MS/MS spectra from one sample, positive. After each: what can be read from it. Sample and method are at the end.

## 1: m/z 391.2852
picco 133.100: 73 = C10H13+
picco 135.117: 78 = C10H15+
picco 145.100: 54 = C11H13+
picco 147.117: 80 = C11H15+
picco 159.117: 170 = C12H15+
picco 161.133: 107 = C12H17+
picco 173.133: 79 = C13H17+
picco 195.138: 56 = C12H19O2+
picco 199.148: 59 = C15H19+
picco 337.253: 122 = C24H33O+
picco 355.264: 999 = C24H35O2+
picco 356.268: 242
picco 373.275: 736 = C24H37O3+
picco 374.278: 169
ID: [M+H-H2O]+ of C24H40O5; probably cholic acid, CC(CCC(=O)O)C1CCC2C3C(O)CC4CC(O)CCC4(C)C3CC(O)C12C or a near isomer. Likely class: Steroids and steroid derivatives. Observed at 304 s.
Chance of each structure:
- cholic acid, CC(CCC(=O)O)C1CCC2C3C(O)CC4CC(O)CCC4(C)C3CC(O)C12C as [M+H-H2O]+: 36%
- CC(CCC(=O)O)C1CCC2C3CCC4CC(O)CCC4(C)C34OC4CC12C as [M+H]+: 4%
- 3beta-Hydroxy-11-oxo-5beta-cholan-24-oic Acid, CC(CCC(=O)O)C1CCC2C3CCC4CC(O)CCC4(C)C3C(=O)CC12C as [M+H]+: 4%
- CC(CCC(=O)O)C1CCC2C3C(O)CC4CC(O)CCC4(C)C3C(O)CC12C as [M+H-H2O]+: 4%
- 3alpha,12alpha,15alpha-Trihydroxy-5beta-cholan-24-oic Acid, CC(CCC(=O)O)C1CC(O)C2C3CCC4CC(O)CCC4(C)C3CC(O)C12C as [M+H-H2O]+: 4%
- not listed: 48%

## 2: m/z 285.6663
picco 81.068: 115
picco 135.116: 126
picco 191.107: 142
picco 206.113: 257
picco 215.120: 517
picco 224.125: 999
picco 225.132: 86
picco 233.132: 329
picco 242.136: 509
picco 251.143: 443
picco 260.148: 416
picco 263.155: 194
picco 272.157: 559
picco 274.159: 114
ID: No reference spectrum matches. No formula scored well. Observed at 304 s.

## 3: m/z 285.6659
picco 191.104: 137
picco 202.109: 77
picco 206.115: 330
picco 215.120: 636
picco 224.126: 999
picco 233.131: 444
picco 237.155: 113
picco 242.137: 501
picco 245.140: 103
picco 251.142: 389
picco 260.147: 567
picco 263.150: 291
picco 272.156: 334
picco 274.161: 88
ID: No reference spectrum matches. No formula scored well. Observed at 305 s.

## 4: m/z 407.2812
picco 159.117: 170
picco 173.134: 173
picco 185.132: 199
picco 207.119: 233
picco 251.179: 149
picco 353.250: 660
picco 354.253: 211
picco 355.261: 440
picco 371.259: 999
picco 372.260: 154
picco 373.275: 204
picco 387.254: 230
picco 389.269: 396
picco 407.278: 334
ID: The ion is C24H39O5+. Observed at 307 s.

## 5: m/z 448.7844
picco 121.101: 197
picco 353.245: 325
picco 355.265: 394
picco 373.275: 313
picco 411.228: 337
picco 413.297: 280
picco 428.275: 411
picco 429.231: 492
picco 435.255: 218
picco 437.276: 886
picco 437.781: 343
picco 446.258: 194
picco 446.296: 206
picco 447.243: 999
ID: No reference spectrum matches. No formula scored well. Low-mass fragments fit 121.101 C9H13+. Observed at 311 s.

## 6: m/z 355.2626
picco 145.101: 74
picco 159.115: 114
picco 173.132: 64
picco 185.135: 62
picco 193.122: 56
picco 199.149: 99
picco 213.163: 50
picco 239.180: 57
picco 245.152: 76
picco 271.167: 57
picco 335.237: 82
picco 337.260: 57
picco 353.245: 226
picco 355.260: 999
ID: Best ion formula, uncertain: C24H35O2+. Observed at 312 s.

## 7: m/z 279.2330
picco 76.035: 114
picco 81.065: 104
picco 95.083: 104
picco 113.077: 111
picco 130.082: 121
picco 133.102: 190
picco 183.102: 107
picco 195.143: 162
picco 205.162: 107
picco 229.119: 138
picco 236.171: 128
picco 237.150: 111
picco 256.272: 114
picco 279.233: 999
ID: Best ion formula, uncertain: C18H31O2+. Much of the strong signal is not assigned to this ion. Observed at 312 s.

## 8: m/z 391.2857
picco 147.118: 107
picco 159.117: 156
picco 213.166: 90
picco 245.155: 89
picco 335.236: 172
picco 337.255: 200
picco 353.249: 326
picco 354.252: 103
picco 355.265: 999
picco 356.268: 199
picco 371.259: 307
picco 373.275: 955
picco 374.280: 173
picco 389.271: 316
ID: The ion is C24H39O4+. Observed at 313 s.

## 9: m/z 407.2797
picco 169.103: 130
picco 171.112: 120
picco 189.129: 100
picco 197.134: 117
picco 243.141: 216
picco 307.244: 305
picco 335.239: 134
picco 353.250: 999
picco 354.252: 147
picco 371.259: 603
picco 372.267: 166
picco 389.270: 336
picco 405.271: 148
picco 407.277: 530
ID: The ion is C24H39O5+. A better scan would help confirm this. Observed at 313 s.

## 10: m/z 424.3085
picco 121.101: 175 = C9H13+
picco 179.145: 186
picco 277.218: 200 = C18H29O2+
picco 295.234: 149
picco 323.255: 158 = C20H35O3+
picco 335.236: 351 = C24H31O+
picco 353.246: 999 = C24H33O2+
picco 354.249: 251
picco 371.259: 812 = C24H35O3+
picco 373.264: 141
picco 389.270: 483 = C24H37O4+
picco 390.273: 155
picco 407.282: 434
picco 424.310: 137 = precursor
ID: [M+NH4]+ of C24H38O5; probably 3-alpha-7-beta-12-keto, CC(CCC(=O)O)C1CCC2C3C(O)CC4CC(O)CCC4(C)C3CC(=O)C12C or a near isomer. Likely class: Steroids and steroid derivatives. Observed at 314 s.
Chance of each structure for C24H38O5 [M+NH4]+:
- 3-alpha-7-beta-12-keto, CC(CCC(=O)O)C1CCC2C3C(O)CC4CC(O)CCC4(C)C3CC(=O)C12C: 33%
- CC(CCC(=O)O)C1CCC2C3C(=O)C(O)C4CC(O)CCC4(C)C3CCC12C: 8%
- CC(CCC(=O)O)C1CCC2C3C(O)CC4CC(O)CCC4(C)C3C(=O)CC12C: 5%
- 2beta,3beta-Dihydroxy-6-oxo-5alpha-cholan-24-oic Acid, CC(CCC(=O)O)C1CCC2C3CC(=O)C4CC(O)C(O)CC4(C)C3CCC12C: 3%
- not listed: 51%

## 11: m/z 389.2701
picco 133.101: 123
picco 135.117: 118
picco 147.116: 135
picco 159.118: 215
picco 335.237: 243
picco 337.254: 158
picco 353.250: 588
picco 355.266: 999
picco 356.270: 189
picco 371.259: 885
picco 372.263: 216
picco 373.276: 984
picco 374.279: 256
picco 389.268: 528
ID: The ion is C24H37O4+. Possibly formed in the source. Observed at 315 s.

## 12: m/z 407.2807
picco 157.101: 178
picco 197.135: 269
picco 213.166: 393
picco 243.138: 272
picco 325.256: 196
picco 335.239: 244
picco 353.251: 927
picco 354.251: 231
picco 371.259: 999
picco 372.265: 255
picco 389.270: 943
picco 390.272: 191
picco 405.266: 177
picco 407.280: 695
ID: The ion is C24H39O5+. A better scan would help confirm this. Observed at 315 s.

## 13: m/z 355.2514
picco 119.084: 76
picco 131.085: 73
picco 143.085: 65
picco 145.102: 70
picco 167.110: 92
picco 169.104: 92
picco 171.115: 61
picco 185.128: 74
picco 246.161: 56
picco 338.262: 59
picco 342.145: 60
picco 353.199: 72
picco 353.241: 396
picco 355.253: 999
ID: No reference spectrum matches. No formula scored well. Low-mass fragments fit 143.085 C11H11+, 131.085 C10H11+. Observed at 315 s.

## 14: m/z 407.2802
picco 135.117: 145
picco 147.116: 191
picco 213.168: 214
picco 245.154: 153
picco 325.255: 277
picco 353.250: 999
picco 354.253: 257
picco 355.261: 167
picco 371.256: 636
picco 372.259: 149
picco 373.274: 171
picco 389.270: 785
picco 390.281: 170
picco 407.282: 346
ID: The ion is C24H39O5+. Observed at 316 s.

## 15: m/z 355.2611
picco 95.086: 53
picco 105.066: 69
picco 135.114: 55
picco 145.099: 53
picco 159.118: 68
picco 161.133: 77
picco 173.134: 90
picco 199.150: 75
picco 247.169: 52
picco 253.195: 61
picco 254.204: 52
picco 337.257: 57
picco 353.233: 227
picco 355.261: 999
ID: Best ion formula, uncertain: C24H35O2+. Possibly formed in the source. Observed at 316 s.

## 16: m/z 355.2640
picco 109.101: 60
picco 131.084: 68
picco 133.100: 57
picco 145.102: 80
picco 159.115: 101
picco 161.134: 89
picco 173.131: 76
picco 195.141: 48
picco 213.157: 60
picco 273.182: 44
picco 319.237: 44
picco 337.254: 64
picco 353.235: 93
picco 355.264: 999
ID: Best ion formula, uncertain: C24H35O2+. A better scan would help confirm this. Observed at 318 s.

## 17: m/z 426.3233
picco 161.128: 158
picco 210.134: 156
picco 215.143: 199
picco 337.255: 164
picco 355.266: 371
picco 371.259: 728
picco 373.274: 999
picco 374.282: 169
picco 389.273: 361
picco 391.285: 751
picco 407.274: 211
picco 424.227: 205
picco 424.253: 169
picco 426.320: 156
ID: The ion is C24H44NO5+. Observed at 319 s.

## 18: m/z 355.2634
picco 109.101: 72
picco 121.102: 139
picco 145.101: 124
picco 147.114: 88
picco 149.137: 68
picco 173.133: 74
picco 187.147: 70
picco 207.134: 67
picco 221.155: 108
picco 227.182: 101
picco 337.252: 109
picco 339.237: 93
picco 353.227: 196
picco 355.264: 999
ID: Best ion formula, uncertain: C24H35O2+. Possibly formed in the source. Observed at 320 s.

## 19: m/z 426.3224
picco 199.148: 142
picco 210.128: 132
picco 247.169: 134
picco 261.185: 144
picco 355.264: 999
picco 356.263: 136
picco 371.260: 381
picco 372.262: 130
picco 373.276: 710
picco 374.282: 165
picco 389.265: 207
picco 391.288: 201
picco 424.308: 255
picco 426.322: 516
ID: Tentatively cholic acid, CC(CCC(=O)O)C1CCC2C3C(O)CC4CC(O)CCC4(C)C3CC(O)C12C or a related isomer (C24H40O5, [M+NH4]+). Observed at 320 s.

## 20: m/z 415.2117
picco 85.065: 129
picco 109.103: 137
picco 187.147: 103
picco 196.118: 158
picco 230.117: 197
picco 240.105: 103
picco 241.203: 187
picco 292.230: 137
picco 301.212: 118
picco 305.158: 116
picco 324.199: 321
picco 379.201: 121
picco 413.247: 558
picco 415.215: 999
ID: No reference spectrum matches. No formula scored well. Observed at 321 s.

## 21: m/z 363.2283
picco 145.078: 57
picco 146.061: 59 = C9H8NO+
picco 150.058: 53
picco 161.070: 115 = C9H9N2O+
picco 178.053: 53
picco 188.074: 110
picco 207.076: 644 = C10H11N2O3+
picco 208.079: 87
picco 213.134: 52
picco 337.220: 68
picco 346.217: 64
picco 361.189: 52
picco 361.260: 59
picco 363.228: 999 = precursor
ID: Best ion formula, uncertain: C20H31N2O4+. Observed at 322 s.

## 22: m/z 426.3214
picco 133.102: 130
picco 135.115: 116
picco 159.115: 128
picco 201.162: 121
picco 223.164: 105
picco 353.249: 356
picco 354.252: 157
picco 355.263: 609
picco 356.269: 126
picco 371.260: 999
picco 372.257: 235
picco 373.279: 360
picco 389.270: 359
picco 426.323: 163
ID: Best ion formula, uncertain: C24H44NO5+. Observed at 323 s.

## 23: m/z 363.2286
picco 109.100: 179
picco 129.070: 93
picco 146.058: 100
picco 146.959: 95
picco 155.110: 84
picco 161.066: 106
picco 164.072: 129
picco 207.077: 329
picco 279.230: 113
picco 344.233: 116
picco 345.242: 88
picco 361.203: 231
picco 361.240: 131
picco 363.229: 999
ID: Best ion formula, uncertain: C20H31N2O4+. A better scan would help confirm this. Observed at 324 s.

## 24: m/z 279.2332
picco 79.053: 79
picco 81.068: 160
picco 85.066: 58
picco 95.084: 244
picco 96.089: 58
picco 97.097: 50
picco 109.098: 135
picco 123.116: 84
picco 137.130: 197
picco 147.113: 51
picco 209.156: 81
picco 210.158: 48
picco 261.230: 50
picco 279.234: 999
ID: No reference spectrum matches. No formula scored well. Low-mass fragments fit 123.116 C9H15+. Observed at 325 s.

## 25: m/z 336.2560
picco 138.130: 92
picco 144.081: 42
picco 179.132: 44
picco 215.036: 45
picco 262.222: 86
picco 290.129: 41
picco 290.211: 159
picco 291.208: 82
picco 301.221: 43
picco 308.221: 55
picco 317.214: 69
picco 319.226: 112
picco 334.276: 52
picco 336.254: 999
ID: The ion is C20H34NO3+. A better scan would help confirm this. Observed at 325 s.

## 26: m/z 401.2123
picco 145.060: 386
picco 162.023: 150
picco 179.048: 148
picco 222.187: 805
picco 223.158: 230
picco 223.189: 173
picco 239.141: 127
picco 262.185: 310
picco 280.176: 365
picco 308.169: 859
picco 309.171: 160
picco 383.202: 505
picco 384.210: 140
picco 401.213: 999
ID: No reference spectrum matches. No formula scored well. Neutral losses: H2O to 383.202. Low-mass fragments fit 145.060 C5H9N2O3+. Observed at 325 s.

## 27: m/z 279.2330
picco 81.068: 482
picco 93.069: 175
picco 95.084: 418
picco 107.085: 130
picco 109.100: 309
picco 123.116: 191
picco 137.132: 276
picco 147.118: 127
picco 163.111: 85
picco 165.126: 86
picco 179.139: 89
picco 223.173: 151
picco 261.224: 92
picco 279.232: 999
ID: The ion is C18H31O2+. A better scan would help confirm this. Observed at 326 s.

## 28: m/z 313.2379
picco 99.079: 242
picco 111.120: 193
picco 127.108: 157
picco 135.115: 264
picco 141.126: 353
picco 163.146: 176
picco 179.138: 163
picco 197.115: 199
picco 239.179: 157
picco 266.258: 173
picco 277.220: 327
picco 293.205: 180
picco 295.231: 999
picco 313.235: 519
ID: The ion is C18H33O4+. Much of the strong signal is not assigned to this ion. Observed at 326 s.

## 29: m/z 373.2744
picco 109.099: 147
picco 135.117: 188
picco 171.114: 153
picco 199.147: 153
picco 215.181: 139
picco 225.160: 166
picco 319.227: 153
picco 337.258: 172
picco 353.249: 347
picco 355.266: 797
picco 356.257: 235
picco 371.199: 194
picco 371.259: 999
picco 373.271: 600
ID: The ion is C24H37O3+. Possibly formed in the source. Observed at 326 s.

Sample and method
Sample origin: Mus musculus
Mass spectrometer: maXis
Preparation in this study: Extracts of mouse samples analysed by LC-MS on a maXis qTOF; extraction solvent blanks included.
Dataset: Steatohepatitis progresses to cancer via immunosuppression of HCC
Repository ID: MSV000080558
